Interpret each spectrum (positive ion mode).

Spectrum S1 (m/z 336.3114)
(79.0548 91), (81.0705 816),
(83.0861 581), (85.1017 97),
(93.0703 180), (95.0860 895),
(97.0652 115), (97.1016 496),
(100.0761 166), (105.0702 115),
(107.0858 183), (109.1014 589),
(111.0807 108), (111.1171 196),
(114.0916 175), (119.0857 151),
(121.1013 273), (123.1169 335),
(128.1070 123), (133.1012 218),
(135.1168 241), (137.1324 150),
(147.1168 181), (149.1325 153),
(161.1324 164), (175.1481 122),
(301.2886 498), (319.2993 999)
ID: Fragments with one fitting formula: 135.1168 C10H15+, 133.1012 C10H13+, 128.1070 C7H14NO+, 123.1169 C9H15+, 121.1013 C9H13+, 119.0857 C9H11+, 114.0916 C6H12NO+, 111.1171 C8H15+, 111.0807 C7H11O+, 109.1014 C8H13+, 107.0858 C8H11+, 105.0702 C8H9+, 100.0761 C5H10NO+, 97.1016 C7H13+, 97.0652 C6H9O+, 95.0860 C7H11+, 93.0703 C7H9+, 85.1017 C6H13+, 83.0861 C6H11+, 81.0705 C6H9+, 79.0548 C6H7+. Elutes at 11.6 min.

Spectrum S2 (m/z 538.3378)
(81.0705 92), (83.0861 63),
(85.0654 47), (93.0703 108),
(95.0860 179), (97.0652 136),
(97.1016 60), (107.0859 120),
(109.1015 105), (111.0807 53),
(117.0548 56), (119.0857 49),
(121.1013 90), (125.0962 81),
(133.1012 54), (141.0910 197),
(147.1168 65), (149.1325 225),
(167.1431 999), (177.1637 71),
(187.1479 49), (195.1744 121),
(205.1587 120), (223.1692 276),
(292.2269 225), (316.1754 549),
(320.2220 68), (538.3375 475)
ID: Best ion formula, uncertain: C29H48NO8+. Elutes at 11.6 min.
Peak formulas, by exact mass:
  81.0705 C6H9+
  83.0861 C6H11+
  85.0654 C5H9O+
  93.0703 C7H9+
  95.0860 C7H11+
  97.0652 C6H9O+
  97.1016 C7H13+
  107.0859 C8H11+
  109.1015 C8H13+
  111.0807 C7H11O+
  117.0548 C5H9O3+
  119.0857 C9H11+
  121.1013 C9H13+
  125.0962 C8H13O+
  133.1012 C10H13+
  141.0910 C8H13O2+
  147.1168 C11H15+
  149.1325 C11H17+
  167.1431 C11H19O+
  177.1637 C13H21+
  187.1479 C14H19+
  195.1744 C13H23O+
  205.1587 C14H21O+
  223.1692 C14H23O2+
  292.2269 C18H30NO2+
  316.1754 C15H26NO6+
  320.2220 C19H30NO3+
  538.3375 C29H48NO8+ (precursor)

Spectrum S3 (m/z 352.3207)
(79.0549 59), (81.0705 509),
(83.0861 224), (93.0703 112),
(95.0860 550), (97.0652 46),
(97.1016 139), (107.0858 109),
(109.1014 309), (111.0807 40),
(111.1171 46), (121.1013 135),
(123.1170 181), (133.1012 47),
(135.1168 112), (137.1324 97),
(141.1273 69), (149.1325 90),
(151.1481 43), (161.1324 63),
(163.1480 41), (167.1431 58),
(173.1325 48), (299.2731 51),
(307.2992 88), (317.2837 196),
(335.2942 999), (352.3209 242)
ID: The ion is C22H42NO2+. Elutes at 11.6 min.
Peak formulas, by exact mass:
  79.0549 C6H7+
  81.0705 C6H9+
  83.0861 C6H11+
  93.0703 C7H9+
  95.0860 C7H11+
  97.0652 C6H9O+
  97.1016 C7H13+
  107.0858 C8H11+
  109.1014 C8H13+
  111.0807 C7H11O+
  111.1171 C8H15+
  121.1013 C9H13+
  123.1170 C9H15+
  133.1012 C10H13+
  135.1168 C10H15+
  137.1324 C10H17+
  141.1273 C9H17O+
  149.1325 C11H17+
  151.1481 C11H19+
  161.1324 C12H17+
  163.1480 C12H19+
  167.1431 C11H19O+
  173.1325 C13H17+
  299.2731 C22H35+ (2 H2O + NH3 lost)
  317.2837 C22H37O+ (H2O + NH3 lost)
  352.3209 C22H42NO2+ (precursor)

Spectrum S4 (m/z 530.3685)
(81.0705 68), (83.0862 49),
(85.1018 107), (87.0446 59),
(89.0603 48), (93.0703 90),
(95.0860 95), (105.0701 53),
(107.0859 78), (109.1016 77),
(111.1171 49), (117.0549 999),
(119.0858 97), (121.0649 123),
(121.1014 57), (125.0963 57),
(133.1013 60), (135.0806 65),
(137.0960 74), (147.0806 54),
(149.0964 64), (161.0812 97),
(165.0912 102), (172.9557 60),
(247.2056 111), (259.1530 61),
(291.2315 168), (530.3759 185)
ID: Tentatively CCCCCCCCCc1ccc(OCCOCCOCCOCCOCCOCC(=O)OC)cc1 or a related isomer (C28H48O8, [M+NH4]+). Elutes at 11.6 min.
Candidates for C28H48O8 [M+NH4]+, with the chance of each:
  0.27 CCCCCCCCCc1ccc(OCCOCCOCCOCCOCCOCC(=O)OC)cc1
  0.09 CCCCCCC(C)(C)c1ccc(OCCOCCOCCOCCOCCOCC(=O)OC)cc1 (in silico)
  0.64 not listed
Peak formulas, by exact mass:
  81.0705 C6H9+
  83.0862 C6H11+
  85.1018 C6H13+
  87.0446 C4H7O2+
  93.0703 C7H9+
  95.0860 C7H11+
  105.0701 C8H9+
  107.0859 C8H11+
  109.1016 C8H13+
  111.1171 C8H15+
  117.0549 C5H9O3+
  119.0858 C9H11+
  121.0649 C8H9O+
  121.1014 C9H13+
  125.0963 C8H13O+
  133.1013 C10H13+
  135.0806 C9H11O+
  137.0960 C9H13O+
  147.0806 C10H11O+
  149.0964 C10H13O+
  161.0812 C7H13O4+
  165.0912 C10H13O2+
  247.2056 C17H27O+
  530.3759 C28H52NO8+ (precursor)

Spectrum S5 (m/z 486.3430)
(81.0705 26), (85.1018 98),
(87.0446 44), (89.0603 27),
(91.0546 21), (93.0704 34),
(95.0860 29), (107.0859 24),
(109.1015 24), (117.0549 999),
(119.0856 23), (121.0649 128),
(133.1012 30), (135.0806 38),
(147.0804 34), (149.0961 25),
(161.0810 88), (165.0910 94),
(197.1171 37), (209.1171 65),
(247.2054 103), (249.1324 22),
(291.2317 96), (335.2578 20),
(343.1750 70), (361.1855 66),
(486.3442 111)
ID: Tentatively CCCCCCCCCc1ccc(OCCOCCOCCOCCOCC(=O)OC)cc1 or a related isomer (C26H44O7, [M+NH4]+). Elutes at 11.6 min.
Peak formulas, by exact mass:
  85.1018 C6H13+
  87.0446 C4H7O2+
  117.0549 C5H9O3+
  121.0649 C8H9O+
  161.0810 C7H13O4+
  165.0910 C10H13O2+
  209.1171 C12H17O3+
  247.2054 C17H27O+
  291.2317 C19H31O2+
  343.1750 C17H27O7+
  486.3442 C26H48NO7+ (precursor)

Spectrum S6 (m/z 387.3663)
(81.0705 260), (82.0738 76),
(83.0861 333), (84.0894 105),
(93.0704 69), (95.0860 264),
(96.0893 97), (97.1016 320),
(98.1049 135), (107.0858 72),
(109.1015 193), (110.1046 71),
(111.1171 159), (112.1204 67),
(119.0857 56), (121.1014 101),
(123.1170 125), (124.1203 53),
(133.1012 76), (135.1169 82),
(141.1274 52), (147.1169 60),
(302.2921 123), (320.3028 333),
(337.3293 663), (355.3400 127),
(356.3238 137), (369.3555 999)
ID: The ion is C23H48NO3+. The selected precursor is its M+1 isotope peak. Elutes at 11.6 min.

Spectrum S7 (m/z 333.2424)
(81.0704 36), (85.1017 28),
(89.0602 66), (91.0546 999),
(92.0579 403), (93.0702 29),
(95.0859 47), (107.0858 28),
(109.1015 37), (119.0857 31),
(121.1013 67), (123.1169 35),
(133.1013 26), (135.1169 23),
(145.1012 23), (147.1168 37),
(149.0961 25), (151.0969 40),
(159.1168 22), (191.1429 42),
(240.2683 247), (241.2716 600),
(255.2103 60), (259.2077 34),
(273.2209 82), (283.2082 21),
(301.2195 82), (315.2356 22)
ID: Best ion formula, uncertain: C21H33O3+. This spectrum alone may not be enough to confirm it. Elutes at 11.6 min.

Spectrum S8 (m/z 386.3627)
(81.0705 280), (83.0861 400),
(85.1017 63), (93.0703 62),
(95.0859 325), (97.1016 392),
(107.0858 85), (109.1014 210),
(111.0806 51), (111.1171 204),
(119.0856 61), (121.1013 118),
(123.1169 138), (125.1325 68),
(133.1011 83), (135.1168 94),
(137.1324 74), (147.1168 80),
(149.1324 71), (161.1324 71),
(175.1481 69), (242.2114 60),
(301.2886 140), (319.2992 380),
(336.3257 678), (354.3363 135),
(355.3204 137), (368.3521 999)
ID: C23H48NO3+; most likely C23H47NO3 as [M+H]+. No structure assigned. Elutes at 11.7 min.
Peak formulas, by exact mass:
  81.0705 C6H9+
  83.0861 C6H11+
  85.1017 C6H13+
  93.0703 C7H9+
  95.0859 C7H11+
  97.1016 C7H13+
  107.0858 C8H11+
  109.1014 C8H13+
  111.0806 C7H11O+
  111.1171 C8H15+
  119.0856 C9H11+
  121.1013 C9H13+
  123.1169 C9H15+
  125.1325 C9H17+
  133.1011 C10H13+
  135.1168 C10H15+
  137.1324 C10H17+
  147.1168 C11H15+
  149.1324 C11H17+
  161.1324 C12H17+
  175.1481 C13H19+
  242.2114 C14H28NO2+
  368.3521 C23H46NO2+ (H2O lost)

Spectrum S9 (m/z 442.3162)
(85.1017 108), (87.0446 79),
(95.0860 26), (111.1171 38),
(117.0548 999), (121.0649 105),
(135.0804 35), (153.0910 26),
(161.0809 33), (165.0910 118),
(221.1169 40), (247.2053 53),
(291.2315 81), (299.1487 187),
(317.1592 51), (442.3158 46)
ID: Tentatively CCCCCCCCCc1ccc(OCCOCCOCCOCC(=O)OC)cc1 or a related isomer (C24H40O6, [M+NH4]+). Likely class: Phenol ethers. Elutes at 11.7 min.
Candidates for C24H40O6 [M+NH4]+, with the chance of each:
  0.43 CCCCCCCCCc1ccc(OCCOCCOCCOCC(=O)OC)cc1
  0.04 CCCCCCC(C)(C)c1ccc(OCCOCCOCCOCC(=O)OC)cc1 (in silico)
  0.53 not listed
Peak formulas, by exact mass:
  85.1017 C6H13+
  87.0446 C4H7O2+
  117.0548 C5H9O3+
  121.0649 C8H9O+
  165.0910 C10H13O2+
  221.1169 C13H17O3+
  247.2053 C17H27O+
  299.1487 C15H23O6+
  442.3158 C24H44NO6+ (precursor)

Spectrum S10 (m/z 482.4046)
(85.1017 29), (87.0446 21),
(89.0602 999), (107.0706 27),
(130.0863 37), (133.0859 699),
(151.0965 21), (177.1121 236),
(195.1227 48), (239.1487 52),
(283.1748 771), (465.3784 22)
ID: C25H56NO7+; most likely C25H52O7 as [M+NH4]+. No structure assigned. Likely class: Organooxygen compounds. Elutes at 11.7 min.
Candidates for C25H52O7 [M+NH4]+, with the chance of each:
  0.27 CCCCCCCCCCCCCOCCOCCOCCOCCOCCOCCO
  0.08 CCCCCCCCCCCC(C)OCCOCCOCCOCCOCCOCCO (in silico)
  0.65 not listed
Peak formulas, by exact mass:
  195.1227 C8H19O5+
  239.1487 C10H23O6+

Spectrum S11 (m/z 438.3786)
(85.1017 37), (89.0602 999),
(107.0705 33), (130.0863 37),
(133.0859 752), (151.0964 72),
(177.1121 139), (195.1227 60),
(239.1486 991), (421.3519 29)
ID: C23H52NO6+; most likely C23H48O6 as [M+NH4]+. No structure assigned. Likely class: Organooxygen compounds. Elutes at 11.7 min.
Candidates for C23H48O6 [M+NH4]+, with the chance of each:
  0.20 2-[2-[2-[2-(2-tridecoxyethoxy)ethoxy]ethoxy]ethoxy]ethanol, CCCCCCCCCCCCCOCCOCCOCCOCCOCCO
  0.11 CCCCCCCCCCCC(C)OCCOCCOCCOCCOCCO (in silico)
  0.69 not listed
Peak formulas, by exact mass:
  151.0964 C6H15O4+
  195.1227 C8H19O5+
  239.1486 C10H23O6+

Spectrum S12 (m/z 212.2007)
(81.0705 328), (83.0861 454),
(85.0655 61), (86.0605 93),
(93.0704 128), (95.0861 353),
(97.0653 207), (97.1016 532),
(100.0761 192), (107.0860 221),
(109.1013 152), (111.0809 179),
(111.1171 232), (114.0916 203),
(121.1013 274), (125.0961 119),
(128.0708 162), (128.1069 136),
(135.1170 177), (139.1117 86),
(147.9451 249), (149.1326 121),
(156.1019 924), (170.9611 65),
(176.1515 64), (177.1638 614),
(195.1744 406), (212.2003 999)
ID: The ion is C13H26NO+. Elutes at 11.7 min.
Peak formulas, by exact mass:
  81.0705 C6H9+
  83.0861 C6H11+
  85.0655 C5H9O+
  86.0605 C4H8NO+
  93.0704 C7H9+
  95.0861 C7H11+
  97.0653 C6H9O+
  97.1016 C7H13+
  100.0761 C5H10NO+
  107.0860 C8H11+
  109.1013 C8H13+
  111.0809 C7H11O+
  111.1171 C8H15+
  114.0916 C6H12NO+ (C7H14 lost)
  125.0961 C8H13O+ (C5H13N lost)
  128.1069 C7H14NO+ (C6H12 lost)
  135.1170 C10H15+ (C3H11NO lost)
  139.1117 C9H15O+ (C4H11N lost)
  149.1326 C11H17+ (C2H9NO lost)
  177.1638 C13H21+ (H2O + NH3 lost)
  195.1744 C13H23O+ (NH3 lost)
  212.2003 C13H26NO+ (precursor)

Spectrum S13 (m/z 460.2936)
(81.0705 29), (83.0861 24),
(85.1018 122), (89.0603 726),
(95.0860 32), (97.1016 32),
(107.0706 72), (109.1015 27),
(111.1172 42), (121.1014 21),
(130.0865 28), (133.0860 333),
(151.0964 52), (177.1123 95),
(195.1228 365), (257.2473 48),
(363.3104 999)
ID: [M+NH4]+ of C20H42O8S; probably CCCCCCCCCCCCOCCOCCOCCOCCOS(=O)(=O)O or a near isomer. Likely class: Organic sulfuric acids and derivatives. Elutes at 11.7 min.
Candidates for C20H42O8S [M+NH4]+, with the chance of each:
  0.75 CCCCCCCCCCCCOCCOCCOCCOCCOS(=O)(=O)O
  0.25 not listed
Peak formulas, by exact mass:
  85.1018 C6H13+
  89.0603 C4H9O2+
  107.0706 C4H11O3+
  111.1172 C8H15+
  133.0860 C6H13O3+
  151.0964 C6H15O4+
  177.1123 C8H17O4+
  195.1228 C8H19O5+
  257.2473 C16H33O2+
  363.3104 C20H43O5+ (H3NO3S lost)

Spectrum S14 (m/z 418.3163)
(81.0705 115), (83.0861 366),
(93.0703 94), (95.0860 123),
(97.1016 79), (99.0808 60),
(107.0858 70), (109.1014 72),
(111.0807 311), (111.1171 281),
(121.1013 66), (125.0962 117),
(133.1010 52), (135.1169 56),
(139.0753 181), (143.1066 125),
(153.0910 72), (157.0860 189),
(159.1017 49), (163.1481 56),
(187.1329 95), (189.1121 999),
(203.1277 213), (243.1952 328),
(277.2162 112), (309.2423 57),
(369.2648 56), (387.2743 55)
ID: C22H44NO6+; most likely C22H40O6 as [M+NH4]+. No structure assigned. Elutes at 11.8 min.
Peak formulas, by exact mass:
  81.0705 C6H9+
  83.0861 C6H11+
  93.0703 C7H9+
  95.0860 C7H11+
  97.1016 C7H13+
  99.0808 C6H11O+
  107.0858 C8H11+
  109.1014 C8H13+
  111.0807 C7H11O+
  111.1171 C8H15+
  121.1013 C9H13+
  125.0962 C8H13O+
  133.1010 C10H13+
  135.1169 C10H15+
  139.0753 C8H11O2+
  143.1066 C8H15O2+
  153.0910 C9H13O2+
  157.0860 C8H13O3+
  159.1017 C8H15O3+
  163.1481 C12H19+
  187.1329 C10H19O3+
  189.1121 C9H17O4+
  203.1277 C10H19O4+
  243.1952 C14H27O3+
  309.2423 C19H33O3+
  369.2648 C21H37O5+ (CH7NO lost)
  387.2743 C21H39O6+ (CH5N lost)

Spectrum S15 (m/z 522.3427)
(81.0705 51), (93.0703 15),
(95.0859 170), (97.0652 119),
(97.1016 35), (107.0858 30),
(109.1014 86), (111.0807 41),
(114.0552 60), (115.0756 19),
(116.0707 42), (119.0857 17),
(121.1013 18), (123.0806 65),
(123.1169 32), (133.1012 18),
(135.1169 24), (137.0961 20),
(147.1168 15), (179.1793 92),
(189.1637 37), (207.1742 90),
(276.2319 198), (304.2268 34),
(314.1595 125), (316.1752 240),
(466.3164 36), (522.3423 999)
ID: The ion is C29H48NO7+. Elutes at 11.8 min.
Peak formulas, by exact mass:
  81.0705 C6H9+
  93.0703 C7H9+
  95.0859 C7H11+
  97.0652 C6H9O+
  97.1016 C7H13+
  107.0858 C8H11+
  109.1014 C8H13+
  111.0807 C7H11O+
  114.0552 C5H8NO2+
  115.0756 C6H11O2+
  116.0707 C5H10NO2+
  119.0857 C9H11+
  121.1013 C9H13+
  123.0806 C8H11O+
  123.1169 C9H15+
  133.1012 C10H13+
  135.1169 C10H15+
  137.0961 C9H13O+
  147.1168 C11H15+
  179.1793 C13H23+
  189.1637 C14H21+
  207.1742 C14H23O+
  276.2319 C18H30NO+
  466.3164 C26H44NO6+ (C3H4O lost)
  522.3423 C29H48NO7+ (precursor)

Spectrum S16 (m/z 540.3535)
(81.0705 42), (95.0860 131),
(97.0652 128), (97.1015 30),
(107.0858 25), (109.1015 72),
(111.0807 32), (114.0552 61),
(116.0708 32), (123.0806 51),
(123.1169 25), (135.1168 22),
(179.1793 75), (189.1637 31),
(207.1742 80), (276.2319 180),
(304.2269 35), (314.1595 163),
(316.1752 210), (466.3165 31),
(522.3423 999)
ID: [M+H]+ of C29H49NO8; best candidate, uncertain: Methyl tumonoate B, CCCCCCCC=C(C)C(O)C(C)C(=O)N1CCCC1C(=O)OC(C(=O)OC(C)C(=O)OC)C(C)CC. Likely class: Peptidomimetics. Elutes at 11.8 min.
Candidates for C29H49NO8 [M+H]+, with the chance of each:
  0.53 Methyl tumonoate B, CCCCCCCC=C(C)C(O)C(C)C(=O)N1CCCC1C(=O)OC(C(=O)OC(C)C(=O)OC)C(C)CC
  0.47 not listed
Peak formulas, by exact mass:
  81.0705 C6H9+
  95.0860 C7H11+
  97.0652 C6H9O+
  109.1015 C8H13+
  114.0552 C5H8NO2+
  123.0806 C8H11O+
  179.1793 C13H23+
  207.1742 C14H23O+
  276.2319 C18H30NO+
  522.3423 C29H48NO7+ (H2O lost)

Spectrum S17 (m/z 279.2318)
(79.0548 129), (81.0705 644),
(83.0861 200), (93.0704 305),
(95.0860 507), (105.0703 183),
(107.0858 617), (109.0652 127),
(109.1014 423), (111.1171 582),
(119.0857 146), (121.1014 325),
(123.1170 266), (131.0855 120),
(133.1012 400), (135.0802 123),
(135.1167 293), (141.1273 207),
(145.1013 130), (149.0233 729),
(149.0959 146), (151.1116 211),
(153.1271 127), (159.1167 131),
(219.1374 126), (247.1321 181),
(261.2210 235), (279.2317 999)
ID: The ion is C18H31O2+. Elutes at 11.8 min.
Peak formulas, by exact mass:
  79.0548 C6H7+
  81.0705 C6H9+
  83.0861 C6H11+
  93.0704 C7H9+
  95.0860 C7H11+
  105.0703 C8H9+
  107.0858 C8H11+
  109.0652 C7H9O+
  109.1014 C8H13+
  111.1171 C8H15+
  119.0857 C9H11+
  121.1014 C9H13+
  123.1170 C9H15+
  131.0855 C10H11+
  133.1012 C10H13+
  135.0802 C9H11O+
  135.1167 C10H15+
  141.1273 C9H17O+
  145.1013 C11H13+
  149.0959 C10H13O+
  151.1116 C10H15O+
  153.1271 C10H17O+
  261.2210 C18H29O+ (H2O lost)
  279.2317 C18H31O2+ (precursor)

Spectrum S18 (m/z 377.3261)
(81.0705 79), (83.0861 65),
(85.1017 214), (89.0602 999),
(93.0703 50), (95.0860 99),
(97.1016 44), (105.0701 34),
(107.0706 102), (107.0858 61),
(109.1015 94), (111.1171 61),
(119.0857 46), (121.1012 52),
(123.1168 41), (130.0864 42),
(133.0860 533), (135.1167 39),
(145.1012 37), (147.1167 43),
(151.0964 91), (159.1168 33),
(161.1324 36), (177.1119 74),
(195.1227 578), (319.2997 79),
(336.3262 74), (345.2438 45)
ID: Tentatively 2-[2-[2-(2-tridecoxyethoxy)ethoxy]ethoxy]ethanol, CCCCCCCCCCCCCOCCOCCOCCOCCO or a related isomer (C21H44O5, [M+H]+). Likely class: Organooxygen compounds. Elutes at 11.8 min.
Candidates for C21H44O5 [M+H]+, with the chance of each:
  0.60 2-[2-[2-(2-tridecoxyethoxy)ethoxy]ethoxy]ethanol, CCCCCCCCCCCCCOCCOCCOCCOCCO
  0.40 not listed
Peak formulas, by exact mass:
  81.0705 C6H9+
  83.0861 C6H11+
  85.1017 C6H13+
  93.0703 C7H9+
  95.0860 C7H11+
  97.1016 C7H13+
  107.0706 C4H11O3+
  107.0858 C8H11+
  109.1015 C8H13+
  111.1171 C8H15+
  119.0857 C9H11+
  121.1012 C9H13+
  123.1168 C9H15+
  147.1167 C11H15+
  151.0964 C6H15O4+
  195.1227 C8H19O5+

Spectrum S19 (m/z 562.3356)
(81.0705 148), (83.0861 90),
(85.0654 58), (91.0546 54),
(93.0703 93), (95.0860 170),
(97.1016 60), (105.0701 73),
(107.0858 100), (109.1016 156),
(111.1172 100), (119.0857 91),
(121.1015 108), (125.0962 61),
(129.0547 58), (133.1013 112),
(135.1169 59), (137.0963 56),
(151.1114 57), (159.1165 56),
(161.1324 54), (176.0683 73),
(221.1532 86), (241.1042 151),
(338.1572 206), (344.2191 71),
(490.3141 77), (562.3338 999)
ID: C29H49NNaO8+; most likely C29H49NO8 as [M+Na]+. No structure assigned. Likely class: Peptidomimetics. Another ion of the same compound would help confirm this. Elutes at 11.8 min.
Peak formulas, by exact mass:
  81.0705 C6H9+
  83.0861 C6H11+
  85.0654 C5H9O+
  91.0546 C7H7+
  93.0703 C7H9+
  95.0860 C7H11+
  97.1016 C7H13+
  105.0701 C8H9+
  107.0858 C8H11+
  109.1016 C8H13+
  111.1172 C8H15+
  119.0857 C9H11+
  121.1015 C9H13+
  125.0962 C8H13O+
  129.0547 C6H9O3+
  133.1013 C10H13+
  135.1169 C10H15+
  137.0963 C9H13O+
  151.1114 C10H15O+
  159.1165 C12H15+
  161.1324 C12H17+
  176.0683 C8H11NNaO2+
  221.1532 C14H21O2+
  338.1572 C15H25NNaO6+
  490.3141 C26H45NNaO6+ (C3H4O2 lost)
  562.3338 C29H49NNaO8+ (precursor)

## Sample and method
Organism listed for the study: Microbiota
Instrument: Q Exactive
Run details: method: Q Exactive; material: coral reef dissolved organic matter
Study: 190325 TX CU18 MCSMAC MeOH H20 FA
